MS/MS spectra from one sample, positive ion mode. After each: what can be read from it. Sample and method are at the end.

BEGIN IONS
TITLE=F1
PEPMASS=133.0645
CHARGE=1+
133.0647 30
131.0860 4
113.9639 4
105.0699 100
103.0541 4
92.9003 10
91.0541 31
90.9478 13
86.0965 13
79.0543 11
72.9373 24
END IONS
Neutral losses: CO to 105.0699, C2H2O to 91.0541. Fragments with one fitting formula: 105.0699 C8H9+, 91.0541 C7H7+, 86.0965 C5H12N+, 79.0543 C6H7+. Observed at 2.3 min.

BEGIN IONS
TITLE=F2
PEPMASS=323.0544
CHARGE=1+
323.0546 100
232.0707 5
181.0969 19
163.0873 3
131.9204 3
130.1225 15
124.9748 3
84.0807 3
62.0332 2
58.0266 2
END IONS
Fragments with one fitting formula: 84.0807 C5H10N+. Observed at 2.4 min.

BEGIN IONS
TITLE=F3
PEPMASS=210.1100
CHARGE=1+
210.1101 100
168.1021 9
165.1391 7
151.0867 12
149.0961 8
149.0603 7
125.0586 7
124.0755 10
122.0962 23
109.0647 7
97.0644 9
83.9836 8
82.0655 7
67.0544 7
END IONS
Fragments with one fitting formula: 168.1021 C9H14NO2+, 151.0867 C8H11N2O+, 97.0644 C6H9O+, 82.0655 C5H8N+, 67.0544 C5H7+. Observed at 2.6 min.

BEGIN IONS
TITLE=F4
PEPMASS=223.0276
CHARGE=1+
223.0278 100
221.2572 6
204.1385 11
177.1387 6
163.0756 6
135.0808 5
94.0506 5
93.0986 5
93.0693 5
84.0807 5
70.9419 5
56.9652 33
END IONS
No annotation. Observed at 2.5 min.

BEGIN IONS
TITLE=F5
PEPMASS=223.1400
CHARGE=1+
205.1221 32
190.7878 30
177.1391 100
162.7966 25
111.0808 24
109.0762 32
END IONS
Not annotated. Observed at 2.5 min.

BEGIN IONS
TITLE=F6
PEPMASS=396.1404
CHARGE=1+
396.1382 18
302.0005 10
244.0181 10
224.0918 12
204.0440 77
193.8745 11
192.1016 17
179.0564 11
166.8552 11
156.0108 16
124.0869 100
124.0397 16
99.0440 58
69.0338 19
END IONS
Likely formula C20H23NO6 ([M+Na]+, ion C20H23NNaO6+). This ion alone may not settle the call. Confidence 0.79. Observed at 2.5 min.
Peak formulas, by exact mass: 69.0338: C4H5O+; 99.0440: C5H7O2+; 124.0397: C6H6NO2+; 192.1016: C11H14NO2+; 224.0918: C11H14NO4+; 396.1382: C20H23NNaO6+ (precursor)

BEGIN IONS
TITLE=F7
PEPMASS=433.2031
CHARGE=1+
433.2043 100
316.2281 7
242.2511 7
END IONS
The ion is C18H34NaO10+. This ion alone may not settle the call. Observed at 2.4 min.

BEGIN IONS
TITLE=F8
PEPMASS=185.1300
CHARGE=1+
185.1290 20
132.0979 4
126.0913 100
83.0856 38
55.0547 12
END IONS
Likely formula C9H16N2O2 ([M+H]+, ion C9H17N2O2+). Confidence 0.87. Observed at 1.8 min.
Peak formulas, by exact mass: 55.0547: C4H7+; 83.0856: C6H11+; 126.0913: C7H12NO+ (loss of C2H5NO); 185.1290: C9H17N2O2+ (precursor)

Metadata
Organism: Homo sapiens
MS platform: Q Exactive
Method: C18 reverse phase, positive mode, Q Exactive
Time: visit 2
Material: stool
Treatment: baseline (normal sleep)
Extract: ethanol-water (9:1)
Project: ONR Primary - Stool
